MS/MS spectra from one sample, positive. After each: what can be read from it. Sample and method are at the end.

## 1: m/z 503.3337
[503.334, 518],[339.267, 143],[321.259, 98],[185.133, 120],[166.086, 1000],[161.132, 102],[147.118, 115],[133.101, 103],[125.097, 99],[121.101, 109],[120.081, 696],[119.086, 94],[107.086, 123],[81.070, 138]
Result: Low-mass fragments fit 133.101 C10H13+, 125.097 C8H13O+, 121.101 C9H13+, 120.081 C8H10N+, 119.086 C9H11+, 107.086 C8H11+, 81.070 C6H9+. Often a marker: 120.081 (phenylalanine immonium); isomers are possible. Formula: undetermined. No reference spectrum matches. RT = 5.4 min

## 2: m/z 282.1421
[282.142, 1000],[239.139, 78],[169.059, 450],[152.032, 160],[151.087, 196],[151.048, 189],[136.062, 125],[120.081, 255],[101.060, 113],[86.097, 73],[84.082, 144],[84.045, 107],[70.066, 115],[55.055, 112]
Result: Likely formula C11H21N3O4 ([M+Na]+, ion C11H21N3NaO4+). Class: Carboxylic acids and derivatives. This ion alone may not settle the call. (p = 0.85). RT = 0.5 min.
Assigned peaks: 55.055 C4H7+ | 70.066 C4H8N+ | 84.045 C4H6NO+ | 84.082 C5H10N+ | 86.097 C5H12N+ | 101.060 C5H9O2+ | 120.081 C8H10N+ | 151.048 C5H8N2NaO2+ | 151.087 C8H11N2O+ | 152.032 C5H7NNaO3+ | 169.059 C5H10N2NaO3+ | 282.142 C11H21N3NaO4+ precursor

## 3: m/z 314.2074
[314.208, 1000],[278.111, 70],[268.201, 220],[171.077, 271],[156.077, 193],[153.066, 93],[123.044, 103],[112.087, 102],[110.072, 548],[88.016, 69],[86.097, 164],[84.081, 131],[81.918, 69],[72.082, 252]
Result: Composition C15H28N3O4+; not identified further. A better scan would help confirm this. (p = 0.96). RT = 1.0 min.
Assigned peaks: 72.082 C4H10N+ | 84.081 C5H10N+ | 86.097 C5H12N+ | 110.072 C5H8N3+ | 112.087 C5H10N3+ | 123.044 C7H7O2+ | 153.066 C7H9N2O2+ | 156.077 C6H10N3O2+ | 171.077 C7H11N2O3+ | 314.208 C15H28N3O4+ precursor

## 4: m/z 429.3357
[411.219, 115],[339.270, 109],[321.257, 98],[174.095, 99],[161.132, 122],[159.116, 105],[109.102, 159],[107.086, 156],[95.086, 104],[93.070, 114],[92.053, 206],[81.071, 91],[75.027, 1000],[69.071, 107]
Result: Tentative composition C28H45O3+. Much of the strong signal is not assigned to this ion. RT = 5.6 min

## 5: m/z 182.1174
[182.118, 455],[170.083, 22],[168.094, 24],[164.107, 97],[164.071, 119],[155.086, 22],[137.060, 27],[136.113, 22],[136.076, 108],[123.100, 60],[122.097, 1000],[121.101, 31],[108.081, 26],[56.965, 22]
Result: Likely formula C10H15NO2 ([M+H]+, ion C10H16NO2+). (p = 0.79). RT = 4.1 min.
Assigned peaks: 122.097 C8H12N+ (loss of C2H4O2) | 136.076 C8H10NO+ (loss of C2H6O) | 164.107 C10H14NO+ (loss of H2O) | 182.118 C10H16NO2+ precursor

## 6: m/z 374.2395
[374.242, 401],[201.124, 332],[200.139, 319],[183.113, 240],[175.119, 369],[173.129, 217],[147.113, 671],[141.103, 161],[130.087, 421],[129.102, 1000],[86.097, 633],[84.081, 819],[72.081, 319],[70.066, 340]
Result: [M+H]+ of C16H31N5O5; a weak lead is asparagylleucyllysine, CC(C)CC(NC(=O)C(N)CC(N)=O)C(=O)NC(CCCCN)C(=O)O or something close to it. Class: Polypeptides. (p = 0.51). RT = 0.4 min.
Assigned peaks: 70.066 C4H8N+ | 72.081 C4H10N+ | 84.081 C5H10N+ | 86.097 C5H12N+ | 129.102 C6H13N2O+ | 130.087 C6H12NO2+ | 141.103 C7H13N2O+ | 147.113 C6H15N2O2+ | 173.129 C8H17N2O2+ | 175.119 C6H15N4O2+ | 183.113 C9H15N2O2+ | 200.139 C9H18N3O2+ | 201.124 C9H17N2O3+ | 374.242 C16H32N5O5+ precursor
Ranked candidates for C16H31N5O5 [M+H]+: asparagylleucyllysine, CC(C)CC(NC(=O)C(N)CC(N)=O)C(=O)NC(CCCCN)C(=O)O (0.21) | asparagylisoleucyllysine, CCC(C)C(NC(=O)C(N)CC(N)=O)C(=O)NC(CCCCN)C(=O)O (0.07) | none of these (0.72)

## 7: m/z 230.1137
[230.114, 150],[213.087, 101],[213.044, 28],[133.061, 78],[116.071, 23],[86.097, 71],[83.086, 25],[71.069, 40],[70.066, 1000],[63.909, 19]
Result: [M+H]+ of C9H15N3O4; a weak lead is prolylasparagine, NC(=O)CC(NC(=O)C1CCCN1)C(=O)O or something close to it. Class: Peptidomimetics. (p = 0.69). RT = 2.7 min.
Assigned peaks: 70.066 C4H8N+ | 86.097 C5H12N+ | 133.061 C4H9N2O3+ (loss of C5H7NO) | 213.087 C9H13N2O4+ (loss of NH3) | 230.114 C9H16N3O4+ precursor
Ranked candidates for C9H15N3O4 [M+H]+: prolylasparagine, NC(=O)CC(NC(=O)C1CCCN1)C(=O)O (0.69) | none of these (0.31)

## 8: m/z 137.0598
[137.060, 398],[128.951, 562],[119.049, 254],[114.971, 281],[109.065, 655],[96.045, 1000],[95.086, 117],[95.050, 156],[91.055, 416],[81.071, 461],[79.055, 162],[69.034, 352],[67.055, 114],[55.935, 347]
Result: Composition C8H9O2+; not identified further. (p = 1.00). RT = 2.3 min.
Assigned peaks: 67.055 C5H7+ (loss of C3H2O2) | 69.034 C4H5O+ (loss of C4H4O) | 79.055 C6H7+ (loss of C2H2O2) | 81.071 C6H9+ (loss of C2O2) | 91.055 C7H7+ (loss of CH2O2) | 95.050 C6H7O+ (loss of C2H2O) | 109.065 C7H9O+ (loss of CO) | 119.049 C8H7O+ (loss of H2O) | 137.060 C8H9O2+ precursor
Ranked candidates for C8H8O2 [M+H]+: 2,5-Dimethyl-1,4-benzoquinone, CC1=CC(=O)C(C)=CC1=O (0.07) | Phenylacetic acid, O=C(O)Cc1ccccc1 (0.05) | none of these (0.88)

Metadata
Organism: Rattus norvegicus
MS platform: Q Exactive
Study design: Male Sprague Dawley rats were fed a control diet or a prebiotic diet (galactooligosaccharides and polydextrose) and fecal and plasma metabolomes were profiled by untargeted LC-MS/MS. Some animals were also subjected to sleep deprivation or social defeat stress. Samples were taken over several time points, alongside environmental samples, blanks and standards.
Strain: Sprague Dawley
Treatment: control diet
Latitude and longitude as deposited: 42.06 N, 87.67 W
Extract: methanol-water methanol-water (1:1)
Time: time point 2
Method: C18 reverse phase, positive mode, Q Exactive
Material: feces
Study: ONR Primary - Stool and Plasma
MassIVE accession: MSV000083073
